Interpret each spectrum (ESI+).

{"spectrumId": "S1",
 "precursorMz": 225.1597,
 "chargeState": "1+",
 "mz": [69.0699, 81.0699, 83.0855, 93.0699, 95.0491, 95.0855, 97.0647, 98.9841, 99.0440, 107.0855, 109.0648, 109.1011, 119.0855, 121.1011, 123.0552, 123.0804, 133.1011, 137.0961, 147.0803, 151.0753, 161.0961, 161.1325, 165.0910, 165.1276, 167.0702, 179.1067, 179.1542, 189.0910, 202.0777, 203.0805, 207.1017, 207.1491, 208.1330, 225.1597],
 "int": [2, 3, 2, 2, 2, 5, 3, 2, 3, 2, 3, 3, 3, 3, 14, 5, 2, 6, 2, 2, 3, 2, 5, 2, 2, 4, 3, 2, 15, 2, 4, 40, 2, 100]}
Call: Likely formula C12H20N2O2 ([M+H]+, ion C12H21N2O2+). Elutes at 201 s.
Assigned peaks: 69.0699 C5H9+; 81.0699 C6H9+; 83.0855 C6H11+; 93.0699 C7H9+; 95.0491 C6H7O+; 95.0855 C7H11+; 97.0647 C6H9O+; 99.0440 C5H7O2+; 107.0855 C8H11+; 109.0648 C7H9O+; 109.1011 C8H13+; 119.0855 C9H11+; 123.0552 C6H7N2O+; 133.1011 C10H13+ loss of C2H8N2O2; 147.0803 C10H11O+ loss of C2H10N2O; 151.0753 C9H11O2+ loss of C3H10N2; 161.0961 C11H13O+ loss of CH8N2O; 165.0910 C10H13O2+ loss of C2H8N2; 165.1276 C11H17O+ loss of CH4N2O; 179.1067 C11H15O2+ loss of CH6N2; 179.1542 C11H19N2+ loss of CH2O2; 207.1491 C12H19N2O+ loss of H2O; 208.1330 C12H18NO2+ loss of NH3; 225.1597 precursor

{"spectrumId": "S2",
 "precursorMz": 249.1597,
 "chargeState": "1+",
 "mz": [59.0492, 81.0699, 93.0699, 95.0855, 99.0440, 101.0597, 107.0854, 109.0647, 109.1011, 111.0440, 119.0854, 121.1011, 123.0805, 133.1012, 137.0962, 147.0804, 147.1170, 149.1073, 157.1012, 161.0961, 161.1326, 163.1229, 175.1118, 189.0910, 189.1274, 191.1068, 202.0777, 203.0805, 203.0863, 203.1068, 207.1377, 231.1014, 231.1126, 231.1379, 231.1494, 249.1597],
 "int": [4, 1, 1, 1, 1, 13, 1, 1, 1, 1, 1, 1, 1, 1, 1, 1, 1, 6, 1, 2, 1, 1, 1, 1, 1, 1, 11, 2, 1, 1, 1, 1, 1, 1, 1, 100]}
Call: Ion formula probably C14H21N2O2+. Elutes at 200 s.
Assigned peaks: 59.0492 C3H7O+; 81.0699 C6H9+; 93.0699 C7H9+; 95.0855 C7H11+; 99.0440 C5H7O2+; 101.0597 C5H9O2+; 107.0854 C8H11+; 109.0647 C7H9O+; 109.1011 C8H13+; 111.0440 C6H7O2+; 119.0854 C9H11+; 133.1012 C10H13+; 147.0804 C10H11O+; 147.1170 C11H15+; 149.1073 C9H13N2+; 157.1012 C12H13+ loss of C2H8N2O2; 161.0961 C11H13O+ loss of C3H8N2O; 161.1326 C12H17+ loss of C2H4N2O2; 163.1229 C10H15N2+ loss of C4H6O2; 175.1118 C12H15O+ loss of C2H6N2O; 189.0910 C12H13O2+ loss of C2H8N2; 189.1274 C13H17O+ loss of CH4N2O; 191.1068 C12H15O2+ loss of C2H6N2; 203.1068 C13H15O2+ loss of CH6N2; 207.1377 C13H19O2+ loss of CH2N2; 231.1494 C14H19N2O+ loss of H2O; 249.1597 precursor

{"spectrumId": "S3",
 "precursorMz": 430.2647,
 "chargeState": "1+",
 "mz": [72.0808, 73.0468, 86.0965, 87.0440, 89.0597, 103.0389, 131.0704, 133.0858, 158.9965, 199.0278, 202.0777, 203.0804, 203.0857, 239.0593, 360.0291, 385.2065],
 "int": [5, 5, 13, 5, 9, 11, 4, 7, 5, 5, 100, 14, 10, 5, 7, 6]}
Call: Fragments with one fitting formula: 133.0858 C6H13O3+, 103.0389 C4H7O3+, 89.0597 C4H9O2+, 87.0440 C4H7O2+, 86.0965 C5H12N+. Elutes at 200 s.

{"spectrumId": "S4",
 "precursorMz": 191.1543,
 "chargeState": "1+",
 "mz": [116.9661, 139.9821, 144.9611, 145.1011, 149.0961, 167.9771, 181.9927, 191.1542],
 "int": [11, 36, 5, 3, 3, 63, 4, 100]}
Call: Ion formula probably C12H19N2+. This ion alone may not settle the call. Much of the strong signal is not assigned to this ion. Elutes at 199 s.

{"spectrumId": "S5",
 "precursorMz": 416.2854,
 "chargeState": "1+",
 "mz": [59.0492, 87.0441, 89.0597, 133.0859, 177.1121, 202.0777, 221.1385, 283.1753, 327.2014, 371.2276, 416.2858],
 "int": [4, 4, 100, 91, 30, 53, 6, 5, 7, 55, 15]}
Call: Likely formula C18H38O9 ([M+NH4]+, ion C18H42NO9+). Likely class: Organooxygen compounds. Elutes at 194 s.
Structure candidates for C18H38O9 [M+NH4]+, most likely first: 3,6,9,12,15,18,21,24-octaoxahexacosan-1-ol, CCOCCOCCOCCOCCOCCOCCOCCOCCO (41%); something else (59%)
Assigned peaks: 59.0492 C3H7O+; 87.0441 C4H7O2+; 89.0597 C4H9O2+; 133.0859 C6H13O3+; 177.1121 C8H17O4+; 221.1385 C10H21O5+; 283.1753 C12H27O7+; 327.2014 C14H31O8+ loss of C4H11NO; 371.2276 C16H35O9+ loss of C2H7N; 416.2858 precursor

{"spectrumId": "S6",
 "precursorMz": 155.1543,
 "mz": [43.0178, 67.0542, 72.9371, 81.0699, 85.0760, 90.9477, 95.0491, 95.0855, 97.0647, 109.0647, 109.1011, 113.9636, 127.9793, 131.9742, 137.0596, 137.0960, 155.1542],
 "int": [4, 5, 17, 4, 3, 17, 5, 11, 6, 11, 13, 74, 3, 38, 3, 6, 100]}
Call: Ion formula probably C9H19N2+. A better scan would help confirm this. Much of the strong signal is not assigned to this ion. Elutes at 204 s.

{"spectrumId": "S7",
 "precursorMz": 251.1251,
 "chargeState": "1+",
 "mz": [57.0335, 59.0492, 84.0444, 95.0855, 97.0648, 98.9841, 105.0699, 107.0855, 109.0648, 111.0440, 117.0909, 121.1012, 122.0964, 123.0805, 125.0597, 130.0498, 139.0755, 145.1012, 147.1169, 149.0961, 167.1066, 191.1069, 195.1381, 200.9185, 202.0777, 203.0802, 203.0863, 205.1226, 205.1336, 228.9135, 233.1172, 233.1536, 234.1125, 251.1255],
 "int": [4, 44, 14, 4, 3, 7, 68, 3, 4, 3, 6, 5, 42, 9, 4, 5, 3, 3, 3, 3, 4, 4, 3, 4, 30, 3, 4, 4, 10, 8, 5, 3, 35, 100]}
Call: Ion formula probably C12H20NaO4+. This ion alone may not settle the call. Elutes at 196 s.

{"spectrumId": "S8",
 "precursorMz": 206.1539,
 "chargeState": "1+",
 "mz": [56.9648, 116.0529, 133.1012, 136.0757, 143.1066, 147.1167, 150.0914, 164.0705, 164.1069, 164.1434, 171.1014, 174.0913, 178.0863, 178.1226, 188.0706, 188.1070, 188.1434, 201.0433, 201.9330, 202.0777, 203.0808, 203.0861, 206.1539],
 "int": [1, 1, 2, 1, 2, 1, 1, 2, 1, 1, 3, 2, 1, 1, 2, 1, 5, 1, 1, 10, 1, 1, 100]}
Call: Ion formula probably C13H20NO+. This ion alone may not settle the call. Elutes at 202 s.

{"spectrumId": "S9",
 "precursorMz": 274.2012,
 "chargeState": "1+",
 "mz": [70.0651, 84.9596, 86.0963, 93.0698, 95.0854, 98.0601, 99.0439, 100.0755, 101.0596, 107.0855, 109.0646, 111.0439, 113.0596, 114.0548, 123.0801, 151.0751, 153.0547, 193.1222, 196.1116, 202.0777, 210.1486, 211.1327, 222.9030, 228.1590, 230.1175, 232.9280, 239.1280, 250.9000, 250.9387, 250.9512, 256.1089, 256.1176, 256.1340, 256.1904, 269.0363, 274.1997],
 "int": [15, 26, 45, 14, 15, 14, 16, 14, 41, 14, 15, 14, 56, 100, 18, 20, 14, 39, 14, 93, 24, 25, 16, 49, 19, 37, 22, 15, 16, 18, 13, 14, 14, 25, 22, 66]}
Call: Likely formula C14H27NO4 ([M+H]+, ion C14H28NO4+). Elutes at 196 s.
Assigned peaks: 70.0651 C4H8N+; 86.0963 C5H12N+; 93.0698 C7H9+; 95.0854 C7H11+; 98.0601 C5H8NO+; 99.0439 C5H7O2+; 100.0755 C5H10NO+; 101.0596 C5H9O2+; 107.0855 C8H11+; 109.0646 C7H9O+; 111.0439 C6H7O2+; 113.0596 C6H9O2+; 114.0548 C5H8NO2+; 193.1222 C12H17O2+ loss of C2H11NO2; 210.1486 C12H20NO2+ loss of C2H8O2; 211.1327 C12H19O3+ loss of C2H9NO; 228.1590 C12H22NO3+ loss of C2H6O; 256.1904 C14H26NO3+ loss of H2O; 274.1997 precursor

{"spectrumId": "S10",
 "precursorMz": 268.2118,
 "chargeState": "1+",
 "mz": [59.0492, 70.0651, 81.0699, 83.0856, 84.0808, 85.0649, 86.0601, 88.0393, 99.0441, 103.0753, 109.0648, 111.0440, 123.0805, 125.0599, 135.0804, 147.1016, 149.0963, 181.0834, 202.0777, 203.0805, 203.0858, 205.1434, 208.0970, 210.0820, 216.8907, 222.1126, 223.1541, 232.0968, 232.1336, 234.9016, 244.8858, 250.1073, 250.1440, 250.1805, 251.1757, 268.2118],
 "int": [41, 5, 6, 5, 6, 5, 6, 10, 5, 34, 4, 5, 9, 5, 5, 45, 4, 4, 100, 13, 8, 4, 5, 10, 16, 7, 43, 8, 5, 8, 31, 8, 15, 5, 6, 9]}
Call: Ion formula probably C12H30NO5+. A better scan would help confirm this. Elutes at 192 s.

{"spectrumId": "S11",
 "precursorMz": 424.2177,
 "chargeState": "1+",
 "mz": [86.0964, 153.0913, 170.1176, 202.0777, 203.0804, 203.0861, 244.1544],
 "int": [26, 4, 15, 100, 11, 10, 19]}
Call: Likely formula C18H33NO10 ([M+H]+, ion C18H34NO10+). Likely class: Fatty Acyls. A better scan would help confirm this. Elutes at 193 s.
Assigned peaks: 86.0964 C5H12N+; 153.0913 C9H13O2+; 170.1176 C9H16NO2+; 203.0861 C16H11+; 244.1544 C12H22NO4+

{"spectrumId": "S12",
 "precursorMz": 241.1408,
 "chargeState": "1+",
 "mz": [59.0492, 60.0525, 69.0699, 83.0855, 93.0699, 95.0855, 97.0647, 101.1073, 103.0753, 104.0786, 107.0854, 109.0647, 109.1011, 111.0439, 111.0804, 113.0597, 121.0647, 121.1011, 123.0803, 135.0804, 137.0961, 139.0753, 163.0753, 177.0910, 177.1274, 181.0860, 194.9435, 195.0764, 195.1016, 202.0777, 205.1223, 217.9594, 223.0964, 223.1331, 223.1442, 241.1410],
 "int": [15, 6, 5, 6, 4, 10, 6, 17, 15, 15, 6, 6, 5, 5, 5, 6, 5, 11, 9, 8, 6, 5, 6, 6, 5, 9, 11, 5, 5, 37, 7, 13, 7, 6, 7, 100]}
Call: Fragments with one fitting formula: 103.0753 C5H11O2+, 101.1073 C5H13N2+, 83.0855 C6H11+, 69.0699 C5H9+, 59.0492 C3H7O+. Elutes at 202 s.

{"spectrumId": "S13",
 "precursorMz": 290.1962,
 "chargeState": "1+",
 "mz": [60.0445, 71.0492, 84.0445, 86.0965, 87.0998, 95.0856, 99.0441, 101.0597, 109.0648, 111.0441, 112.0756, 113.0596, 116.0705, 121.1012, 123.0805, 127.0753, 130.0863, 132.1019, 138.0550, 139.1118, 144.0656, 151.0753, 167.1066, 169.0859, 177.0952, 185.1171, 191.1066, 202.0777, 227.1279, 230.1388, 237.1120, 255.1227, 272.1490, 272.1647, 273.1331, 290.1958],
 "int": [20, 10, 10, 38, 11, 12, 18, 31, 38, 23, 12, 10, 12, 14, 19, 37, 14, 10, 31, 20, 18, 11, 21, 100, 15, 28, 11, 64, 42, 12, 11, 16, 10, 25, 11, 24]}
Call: Ion formula probably C14H28NO5+. This ion alone may not settle the call. Elutes at 198 s.
Assigned peaks: 60.0445 C2H6NO+; 71.0492 C4H7O+; 84.0445 C4H6NO+; 86.0965 C5H12N+; 95.0856 C7H11+; 99.0441 C5H7O2+; 101.0597 C5H9O2+; 109.0648 C7H9O+; 111.0441 C6H7O2+; 112.0756 C6H10NO+; 113.0596 C6H9O2+; 116.0705 C5H10NO2+; 127.0753 C7H11O2+; 130.0863 C6H12NO2+; 132.1019 C6H14NO2+; 138.0550 C7H8NO2+; 139.1118 C9H15O+; 144.0656 C6H10NO3+; 151.0753 C9H11O2+; 185.1171 C10H17O3+; 191.1066 C12H15O2+ loss of C2H13NO3; 227.1279 C12H19O4+ loss of C2H9NO; 230.1388 C11H20NO4+ loss of C3H8O; 290.1958 precursor

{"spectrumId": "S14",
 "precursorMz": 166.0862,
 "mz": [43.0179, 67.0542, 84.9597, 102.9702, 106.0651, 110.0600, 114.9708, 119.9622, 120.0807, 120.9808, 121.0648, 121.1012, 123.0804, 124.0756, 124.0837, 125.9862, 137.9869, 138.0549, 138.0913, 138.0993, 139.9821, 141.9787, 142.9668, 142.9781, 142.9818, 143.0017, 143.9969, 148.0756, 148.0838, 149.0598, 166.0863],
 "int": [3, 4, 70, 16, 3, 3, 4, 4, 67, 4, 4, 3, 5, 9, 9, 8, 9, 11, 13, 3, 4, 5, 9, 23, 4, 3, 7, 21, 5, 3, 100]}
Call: Likely formula C9H11NO2 ([M+H]+, ion C9H12NO2+). Elutes at 201 s.

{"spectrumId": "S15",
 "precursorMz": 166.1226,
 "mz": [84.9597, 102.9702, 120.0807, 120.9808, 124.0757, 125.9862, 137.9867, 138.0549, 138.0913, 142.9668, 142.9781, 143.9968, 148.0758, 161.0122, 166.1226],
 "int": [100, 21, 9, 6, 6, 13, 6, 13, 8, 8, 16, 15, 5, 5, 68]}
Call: Ion formula probably C10H16NO+. Much of the strong signal is not assigned to this ion. Elutes at 194 s.

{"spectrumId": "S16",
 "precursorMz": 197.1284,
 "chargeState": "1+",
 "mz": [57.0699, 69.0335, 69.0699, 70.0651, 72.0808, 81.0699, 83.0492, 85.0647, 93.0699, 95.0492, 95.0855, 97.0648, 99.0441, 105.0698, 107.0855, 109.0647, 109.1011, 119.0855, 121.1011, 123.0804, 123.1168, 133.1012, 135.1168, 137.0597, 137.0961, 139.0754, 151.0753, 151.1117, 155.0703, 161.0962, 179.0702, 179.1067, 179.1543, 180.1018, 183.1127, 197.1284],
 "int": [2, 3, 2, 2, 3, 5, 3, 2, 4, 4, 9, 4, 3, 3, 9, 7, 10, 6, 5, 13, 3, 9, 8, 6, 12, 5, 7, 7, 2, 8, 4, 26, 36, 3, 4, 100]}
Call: Ion formula C10H17N2O2+; adduct and structure open. Elutes at 190 s.
Assigned peaks: 57.0699 C4H9+; 69.0335 C4H5O+; 69.0699 C5H9+; 70.0651 C4H8N+; 72.0808 C4H10N+; 81.0699 C6H9+; 83.0492 C5H7O+; 85.0647 C5H9O+; 93.0699 C7H9+; 95.0492 C6H7O+; 95.0855 C7H11+; 97.0648 C6H9O+; 99.0441 C5H7O2+ loss of C5H10N2; 105.0698 C8H9+ loss of C2H8N2O2; 107.0855 C8H11+ loss of C2H6N2O2; 109.0647 C7H9O+ loss of C3H8N2O; 109.1011 C8H13+ loss of C2H4N2O2; 119.0855 C9H11+ loss of CH6N2O2; 137.0597 C8H9O2+ loss of C2H8N2; 139.0754 C8H11O2+ loss of C2H6N2; 151.0753 C9H11O2+ loss of CH6N2; 180.1018 C10H14NO2+ loss of NH3; 183.1127 C9H15N2O2+ loss of CH2; 197.1284 precursor

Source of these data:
Source given for the study: environmental samples
Study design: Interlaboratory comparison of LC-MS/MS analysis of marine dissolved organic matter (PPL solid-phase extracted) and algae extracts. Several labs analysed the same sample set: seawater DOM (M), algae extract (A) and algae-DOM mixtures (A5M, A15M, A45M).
Preparation in this study: PPL solid-phase extraction of DOM; reversed-phase LC-MS/MS, mostly positive mode, on Orbitrap instruments (Q Exactive, Q Exactive HF, LTQ Orbitrap Elite, ID-X).
Sample: material: algae extract; extract: PPL solid-phase extraction; method: laboratory 19
Title: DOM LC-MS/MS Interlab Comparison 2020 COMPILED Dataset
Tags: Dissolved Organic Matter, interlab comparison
